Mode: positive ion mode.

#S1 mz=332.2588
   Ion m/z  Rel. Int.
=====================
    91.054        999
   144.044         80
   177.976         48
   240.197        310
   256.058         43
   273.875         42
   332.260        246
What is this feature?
Ion formula C21H34NO2+; adduct and structure open. This scan alone may not settle the call. Estimated probability 0.97. tR 6.6 min.
Fragment ions: 91.054: C7H7+; 144.044: C9H6NO+; 332.260: C21H34NO2+ (precursor)

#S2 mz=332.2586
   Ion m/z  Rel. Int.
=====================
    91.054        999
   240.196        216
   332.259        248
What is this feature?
C21H34NO2+; most likely C21H33NO2 as [M+H]+. No structure assigned. Estimated probability 0.74. tR 6.7 min.
Fragment ions: 91.054: C7H7+; 240.196: C14H26NO2+ (C7H8 lost); 332.259: C21H34NO2+ (precursor)

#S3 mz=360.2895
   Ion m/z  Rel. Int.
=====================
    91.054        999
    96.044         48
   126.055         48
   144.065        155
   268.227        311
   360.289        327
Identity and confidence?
Ion formula C23H38NO2+; adduct and structure open. Class: Benzene and substituted derivatives. This scan alone may not settle the call. Estimated probability 0.91. tR 6.7 min.
Fragment ions: 91.054: C7H7+; 96.044: C5H6NO+; 126.055: C6H8NO2+; 268.227: C16H30NO2+ (C7H8 lost); 360.289: C23H38NO2+ (precursor)

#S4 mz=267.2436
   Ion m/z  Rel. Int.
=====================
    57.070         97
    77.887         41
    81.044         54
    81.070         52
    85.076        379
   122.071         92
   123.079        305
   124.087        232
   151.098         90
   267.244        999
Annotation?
By mass alone: 85.076 C4H9N2+, 81.070 C6H9+, 81.044 C4H5N2+, 57.070 C4H9+. tR 6.7 min.

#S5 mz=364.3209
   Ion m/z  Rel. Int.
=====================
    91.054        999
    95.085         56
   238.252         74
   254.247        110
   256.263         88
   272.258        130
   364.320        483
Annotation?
[M]+ of C23H42NO2; a weak lead is benzoxonium chloride, CCCCCCCCCCCC[N+](CCO)(CCO)Cc1ccccc1 or something close to it. Estimated probability 0.60. tR 6.7 min.
Fragment ions: 91.054: C7H7+; 95.085: C7H11+; 238.252: C16H32N+; 254.247: C16H32NO+; 256.263: C16H34NO+; 272.258: C16H34NO2+ (C7H8 lost); 364.320: C23H42NO2+ (precursor)
Possible structures for C23H42NO2 [M]+ (probability): benzoxonium chloride, CCCCCCCCCCCC[N+](CCO)(CCO)Cc1ccccc1 60%; C[N+](C)(CCCCCCCCCCCCC(O)CO)Cc1ccccc1 (in silico) 6%; other 34%

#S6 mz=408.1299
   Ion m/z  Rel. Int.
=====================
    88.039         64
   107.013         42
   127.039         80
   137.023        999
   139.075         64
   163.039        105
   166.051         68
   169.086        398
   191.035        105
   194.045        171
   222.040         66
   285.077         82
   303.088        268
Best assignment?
By mass alone: 169.086 C9H13O3+, 139.075 C8H11O2+, 127.039 C6H7O3+, 88.039 C3H6NO2+. tR 6.6 min.

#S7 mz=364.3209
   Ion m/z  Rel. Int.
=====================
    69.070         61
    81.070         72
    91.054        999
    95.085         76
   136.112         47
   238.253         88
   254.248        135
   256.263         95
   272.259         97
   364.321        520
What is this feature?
[M]+ of C23H42NO2; a weak lead is benzoxonium chloride, CCCCCCCCCCCC[N+](CCO)(CCO)Cc1ccccc1 or something close to it. Estimated probability 0.60. tR 6.7 min.
Fragment ions: 69.070: C5H9+; 81.070: C6H9+; 91.054: C7H7+; 95.085: C7H11+; 136.112: C9H14N+; 238.253: C16H32N+; 254.248: C16H32NO+; 256.263: C16H34NO+; 272.259: C16H34NO2+ (C7H8 lost); 364.321: C23H42NO2+ (precursor)
Possible structures for C23H42NO2 [M]+ (probability): benzoxonium chloride, CCCCCCCCCCCC[N+](CCO)(CCO)Cc1ccccc1 60%; C[N+](C)(CCCCCCCCCCCCC(O)CO)Cc1ccccc1 (in silico) 6%; other 34%

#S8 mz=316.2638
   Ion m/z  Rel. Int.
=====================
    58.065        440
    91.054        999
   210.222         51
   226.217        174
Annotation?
Ion formula C21H34NO+; adduct and structure open. Estimated probability 0.98. tR 6.7 min.
Fragment ions: 58.065: C3H8N+; 91.054: C7H7+; 210.222: C14H28N+; 226.217: C14H28NO+ (C7H6 lost)
Possible structures (probability): CC1(C)C2CCC1(C)C(OCC[N+](C)(C)Cc1ccccc1)C2 as [M]+ 28%; 1-benzyl-2-ethenyl-4-octylpyrrolidin-3-ol, C=CC1C(O)C(CCCCCCCC)CN1Cc1ccccc1 as [M+H]+ 7%; other 65%

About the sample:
Organism or sample type: Escherichia coli
Mass spectrometer: Orbitrap ID-X
Study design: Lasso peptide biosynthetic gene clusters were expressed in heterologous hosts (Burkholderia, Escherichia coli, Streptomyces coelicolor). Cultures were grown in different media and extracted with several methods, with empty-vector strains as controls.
Sample: extract: butanol; method: Orbitrap ID-X LC-MS/MS
Project: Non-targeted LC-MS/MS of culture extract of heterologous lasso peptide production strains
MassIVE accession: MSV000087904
